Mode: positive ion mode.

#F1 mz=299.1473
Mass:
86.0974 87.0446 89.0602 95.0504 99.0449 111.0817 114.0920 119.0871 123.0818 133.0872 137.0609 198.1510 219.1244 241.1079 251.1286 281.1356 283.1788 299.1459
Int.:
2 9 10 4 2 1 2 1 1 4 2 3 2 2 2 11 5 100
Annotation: By mass alone: 114.0920 C6H12NO+, 99.0449 C5H7O2+, 89.0602 C4H9O2+, 87.0446 C4H7O2+. Formula: undetermined. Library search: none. RT = 1.3 min

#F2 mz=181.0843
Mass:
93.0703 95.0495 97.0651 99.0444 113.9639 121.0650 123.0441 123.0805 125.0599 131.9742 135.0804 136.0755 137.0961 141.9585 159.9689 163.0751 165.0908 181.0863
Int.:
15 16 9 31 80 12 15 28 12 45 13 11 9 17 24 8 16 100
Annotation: Mass differences fit H2O to 163.0751. By mass alone: 125.0599 C7H9O2+, 123.0441 C7H7O2+, 121.0650 C8H9O+, 99.0444 C5H7O2+, 97.0651 C6H9O+, 95.0495 C6H7O+. Formula: undetermined. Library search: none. RT = 1.2 min

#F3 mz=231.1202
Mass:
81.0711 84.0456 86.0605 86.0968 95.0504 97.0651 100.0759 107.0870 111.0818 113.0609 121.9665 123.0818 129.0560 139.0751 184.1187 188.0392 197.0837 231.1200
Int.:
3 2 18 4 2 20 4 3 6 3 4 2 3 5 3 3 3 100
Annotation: By mass alone: 100.0759 C5H10NO+, 86.0968 C5H12N+, 86.0605 C4H8NO+. Formula: undetermined. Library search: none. RT = 1.1 min

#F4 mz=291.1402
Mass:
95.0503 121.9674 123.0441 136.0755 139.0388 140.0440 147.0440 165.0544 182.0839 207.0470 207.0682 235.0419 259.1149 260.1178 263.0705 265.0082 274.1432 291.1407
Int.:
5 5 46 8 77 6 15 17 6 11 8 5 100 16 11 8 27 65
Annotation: Mass differences fit CH4O to 259.1149. By mass alone: 123.0441 C7H7O2+. Formula: undetermined. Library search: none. RT = 1.1 min

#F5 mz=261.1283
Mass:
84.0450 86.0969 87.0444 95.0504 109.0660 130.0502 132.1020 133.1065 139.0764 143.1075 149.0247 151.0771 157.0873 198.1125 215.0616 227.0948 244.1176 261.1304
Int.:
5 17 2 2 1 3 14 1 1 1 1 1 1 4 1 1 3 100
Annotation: By mass alone: 143.1075 C8H15O2+, 132.1020 C6H14NO2+, 130.0502 C5H8NO3+, 87.0444 C4H7O2+, 86.0969 C5H12N+, 84.0450 C4H6NO+. Formula: undetermined. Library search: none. RT = 1.2 min

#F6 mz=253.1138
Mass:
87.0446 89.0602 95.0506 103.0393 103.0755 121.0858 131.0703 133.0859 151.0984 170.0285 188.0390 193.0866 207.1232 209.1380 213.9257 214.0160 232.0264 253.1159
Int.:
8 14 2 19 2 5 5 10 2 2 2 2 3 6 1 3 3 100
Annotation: Formula: undetermined. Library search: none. RT = 1.1 min

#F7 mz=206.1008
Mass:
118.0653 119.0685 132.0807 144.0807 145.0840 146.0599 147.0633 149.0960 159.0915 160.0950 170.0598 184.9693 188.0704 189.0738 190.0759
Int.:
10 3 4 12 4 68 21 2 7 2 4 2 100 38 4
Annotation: [M+H]+ of C11H12N2O2, probably Tryptophan, NC(Cc1c[nH]c2ccccc12)C(=O)O. Likely class: Indoles and derivatives. The selected precursor is its M+1 isotope peak. RT = 1.1 min

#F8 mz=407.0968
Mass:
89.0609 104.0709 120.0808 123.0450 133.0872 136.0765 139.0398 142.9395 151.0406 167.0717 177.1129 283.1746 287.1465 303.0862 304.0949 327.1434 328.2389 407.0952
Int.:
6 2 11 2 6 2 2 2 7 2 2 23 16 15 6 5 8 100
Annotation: By mass alone: 139.0398 C7H7O3+, 136.0765 C8H10NO+, 123.0450 C7H7O2+, 120.0808 C8H10N+, 104.0709 C4H10NO2+. Formula: undetermined. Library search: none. RT = 1.2 min

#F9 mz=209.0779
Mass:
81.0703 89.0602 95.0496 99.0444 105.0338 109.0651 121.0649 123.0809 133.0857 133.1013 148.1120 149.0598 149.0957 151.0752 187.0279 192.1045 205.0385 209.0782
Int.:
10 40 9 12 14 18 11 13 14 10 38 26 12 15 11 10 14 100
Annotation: By mass alone: 109.0651 C7H9O+, 99.0444 C5H7O2+, 95.0496 C6H7O+, 89.0602 C4H9O2+, 81.0703 C6H9+. Formula: undetermined. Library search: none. RT = 1.1 min

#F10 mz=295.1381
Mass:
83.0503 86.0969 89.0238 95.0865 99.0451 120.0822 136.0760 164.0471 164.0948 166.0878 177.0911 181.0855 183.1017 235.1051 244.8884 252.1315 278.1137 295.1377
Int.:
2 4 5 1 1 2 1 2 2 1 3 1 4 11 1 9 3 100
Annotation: Best ion formula, uncertain: C11H20N4NaO4+. RT = 1.1 min.
Peak formulas, by exact mass: 295.1377 C11H20N4NaO4+ precursor; 252.1315 C10H19N3NaO3+ (loss of HNCO); 235.1051 C10H16N2NaO3+ (loss of CH4N2O); 164.0948 C9H12N2O+•; 136.0760 C8H10NO+ (loss of C3H10N3NaO3); 99.0451 C5H7O2+ (loss of C6H13N4NaO2); 95.0865 C7H11+; 89.0238 C3H5O3+; 86.0969 C5H12N+

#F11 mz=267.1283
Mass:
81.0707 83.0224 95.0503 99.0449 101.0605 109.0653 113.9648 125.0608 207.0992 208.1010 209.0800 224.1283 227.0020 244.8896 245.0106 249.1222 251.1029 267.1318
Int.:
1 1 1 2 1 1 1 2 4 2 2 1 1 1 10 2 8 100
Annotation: By mass alone: 109.0653 C7H9O+, 101.0605 C5H9O2+, 81.0707 C6H9+. Formula: undetermined. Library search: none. RT = 1.2 min

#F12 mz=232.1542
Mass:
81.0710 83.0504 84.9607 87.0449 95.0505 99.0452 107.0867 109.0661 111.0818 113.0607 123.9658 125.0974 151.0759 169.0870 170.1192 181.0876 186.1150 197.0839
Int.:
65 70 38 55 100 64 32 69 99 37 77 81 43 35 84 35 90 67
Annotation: Ion formula C11H22NO4+; adduct and structure open. RT = 1.3 min

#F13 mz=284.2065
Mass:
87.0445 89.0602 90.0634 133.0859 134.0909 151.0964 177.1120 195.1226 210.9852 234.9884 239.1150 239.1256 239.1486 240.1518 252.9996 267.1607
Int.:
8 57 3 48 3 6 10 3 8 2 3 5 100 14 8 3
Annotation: Tentatively 3,6,9,12,15-Pentaoxaheptadecan-1-ol, CCOCCOCCOCCOCCOCCO (C12H26O6, [M+NH4]+). Likely class: Organooxygen compounds. RT = 1.1 min.
Peak formulas, by exact mass: 239.1486 C10H23O6+ (loss of C2H7N); 151.0964 C6H15O4+ (loss of C6H15NO2); 133.0859 C6H13O3+ (loss of C6H17NO3); 89.0602 C4H9O2+ (loss of C8H21NO4); 87.0445 C4H7O2+ (loss of C8H23NO4)
Structure candidates for C12H26O6 [M+NH4]+, most likely first: 54% 3,6,9,12,15-Pentaoxaheptadecan-1-ol, CCOCCOCCOCCOCCOCCO; 46% other

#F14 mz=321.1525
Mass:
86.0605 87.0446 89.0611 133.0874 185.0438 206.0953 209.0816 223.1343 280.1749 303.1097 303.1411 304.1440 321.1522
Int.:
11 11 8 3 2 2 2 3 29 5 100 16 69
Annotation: By mass alone: 87.0446 C4H7O2+, 86.0605 C4H8NO+. Formula: undetermined. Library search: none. RT = 1.2 min

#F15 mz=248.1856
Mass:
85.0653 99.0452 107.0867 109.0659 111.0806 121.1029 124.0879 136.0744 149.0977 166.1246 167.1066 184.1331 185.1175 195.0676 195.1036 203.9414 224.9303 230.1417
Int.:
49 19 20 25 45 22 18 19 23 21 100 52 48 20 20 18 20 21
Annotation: Best ion formula, uncertain: C12H26NO4+. RT = 1.3 min.
Peak formulas, by exact mass: 185.1175 C10H17O3+ (loss of C2H9NO); 184.1331 C10H18NO2+ (loss of C2H8O2); 167.1066 C10H15O2+ (loss of C2H11NO2); 111.0806 C7H11O+ (loss of C5H15NO3); 109.0659 C7H9O+ (loss of C5H17NO3); 85.0653 C5H9O+ (loss of C7H17NO3)

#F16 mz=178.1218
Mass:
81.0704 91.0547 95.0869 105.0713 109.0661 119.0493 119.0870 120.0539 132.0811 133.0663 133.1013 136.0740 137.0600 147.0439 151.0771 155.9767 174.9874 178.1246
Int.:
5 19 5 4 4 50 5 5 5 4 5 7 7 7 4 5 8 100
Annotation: Mass differences fit CH3NO to 133.1013, C2H6O to 132.0811, C3H9N to 119.0493. By mass alone: 133.1013 C10H13+, 132.0811 C9H10N+, 91.0547 C7H7+, 81.0704 C6H9+. Tentative formulas, best first: C11H16NO+ (35% of fragment height). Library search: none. RT = 1.1 min

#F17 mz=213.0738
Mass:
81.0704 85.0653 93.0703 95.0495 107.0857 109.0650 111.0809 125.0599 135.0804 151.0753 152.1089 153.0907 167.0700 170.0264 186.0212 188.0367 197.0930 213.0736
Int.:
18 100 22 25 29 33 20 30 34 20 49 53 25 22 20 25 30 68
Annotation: Best ion formula, uncertain: C8H14NaO5+. This spectrum alone may not be enough to confirm it. RT = 1.1 min

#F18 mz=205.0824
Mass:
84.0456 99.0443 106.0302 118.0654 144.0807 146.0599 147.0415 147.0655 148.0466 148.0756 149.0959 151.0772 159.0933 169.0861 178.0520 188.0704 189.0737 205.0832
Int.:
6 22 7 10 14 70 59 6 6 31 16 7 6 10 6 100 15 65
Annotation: Best ion formula, uncertain: C10H14NaO3+. Some main peaks are unassigned, so the spectrum may be mixed. RT = 1.3 min

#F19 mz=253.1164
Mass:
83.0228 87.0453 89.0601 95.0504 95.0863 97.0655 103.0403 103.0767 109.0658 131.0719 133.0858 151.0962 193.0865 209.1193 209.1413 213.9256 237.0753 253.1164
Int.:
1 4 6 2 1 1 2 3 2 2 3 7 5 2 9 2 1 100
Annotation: By mass alone: 97.0655 C6H9O+, 95.0863 C7H11+, 89.0601 C4H9O2+. Formula: undetermined. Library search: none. RT = 1.2 min

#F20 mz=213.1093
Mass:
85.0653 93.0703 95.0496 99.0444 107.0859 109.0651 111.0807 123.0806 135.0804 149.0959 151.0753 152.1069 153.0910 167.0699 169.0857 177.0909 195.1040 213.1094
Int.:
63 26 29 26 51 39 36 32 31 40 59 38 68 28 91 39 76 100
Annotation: By mass alone: 85.0653 C5H9O+. Formula: undetermined. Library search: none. RT = 1.2 min

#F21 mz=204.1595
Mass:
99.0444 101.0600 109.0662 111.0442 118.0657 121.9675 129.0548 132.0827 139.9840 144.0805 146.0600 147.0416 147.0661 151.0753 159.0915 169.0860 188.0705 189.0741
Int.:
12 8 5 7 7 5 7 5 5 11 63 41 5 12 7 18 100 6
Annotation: Best ion formula, uncertain: C10H22NO3+. A better scan would help confirm this. Some main peaks are unassigned, so the spectrum may be mixed. RT = 1.3 min

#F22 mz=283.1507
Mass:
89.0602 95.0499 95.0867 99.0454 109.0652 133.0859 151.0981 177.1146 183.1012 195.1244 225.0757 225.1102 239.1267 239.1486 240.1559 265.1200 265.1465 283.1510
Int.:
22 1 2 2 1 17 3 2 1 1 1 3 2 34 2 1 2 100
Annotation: Best ion formula, uncertain: C13H24NaO5+. A better scan would help confirm this. RT = 1.3 min.
Peak formulas, by exact mass: 283.1510 C13H24NaO5+ precursor; 239.1267 C11H20NaO4+ (loss of C2H4O); 225.1102 C10H18NaO4+ (loss of C3H6O); 133.0859 C6H13O3+ (loss of C7H11NaO2); 89.0602 C4H9O2+ (loss of C9H15NaO3)

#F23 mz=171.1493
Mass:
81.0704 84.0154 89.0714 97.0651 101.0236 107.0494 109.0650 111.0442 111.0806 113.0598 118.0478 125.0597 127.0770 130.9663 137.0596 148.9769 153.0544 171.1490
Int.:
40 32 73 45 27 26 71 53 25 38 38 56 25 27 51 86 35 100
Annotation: Best ion formula, uncertain: C9H19N2O+. A better scan would help confirm this. Some main peaks are unassigned, so the spectrum may be mixed. RT = 1.1 min

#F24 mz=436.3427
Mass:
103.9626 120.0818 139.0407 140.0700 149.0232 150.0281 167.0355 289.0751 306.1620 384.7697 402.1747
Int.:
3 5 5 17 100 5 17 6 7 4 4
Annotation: Best ion formula, uncertain: C26H46NO4+. A better scan would help confirm this. RT = 1.3 min.
Peak formulas, by exact mass: 149.0232 C8H5O3+
Structure candidates for C26H42O4 [M+NH4]+, most likely first: 13% Dinonyl phthalate, CCCCCCCCCOC(=O)c1ccccc1C(=O)OCCCCCCCCC; 6% 2-octadecoxycarbonylbenzoic acid, CCCCCCCCCCCCCCCCCCOC(=O)c1ccccc1C(=O)O; 5% 2-(16-methylheptadecan-7-yloxycarbonyl)benzoic acid, CCCCCCC(CCCCCCCCC(C)C)OC(=O)c1ccccc1C(=O)O; 4% 2-(2-methylheptadecan-4-yloxycarbonyl)benzoic acid, CCCCCCCCCCCCCC(CC(C)C)OC(=O)c1ccccc1C(=O)O; 3% Octyl decyl phthalate, CCCCCCCCCCOC(=O)c1ccccc1C(=O)OCCCCCCCC; 69% other

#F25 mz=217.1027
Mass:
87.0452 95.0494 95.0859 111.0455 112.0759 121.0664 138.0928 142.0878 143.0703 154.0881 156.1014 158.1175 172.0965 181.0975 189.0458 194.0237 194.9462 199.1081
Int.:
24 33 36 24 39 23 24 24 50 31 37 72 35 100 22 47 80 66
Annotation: By mass alone: 112.0759 C6H10NO+, 95.0859 C7H11+, 95.0494 C6H7O+. Formula: undetermined. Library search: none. RT = 1.0 min

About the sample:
Listed for the study as a whole: Homo sapiens, environmental samples
Instrument: Orbitrap (Q-Exactive)
Preparation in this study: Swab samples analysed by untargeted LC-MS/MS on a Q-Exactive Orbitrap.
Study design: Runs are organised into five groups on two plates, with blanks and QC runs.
Sample: material: swab
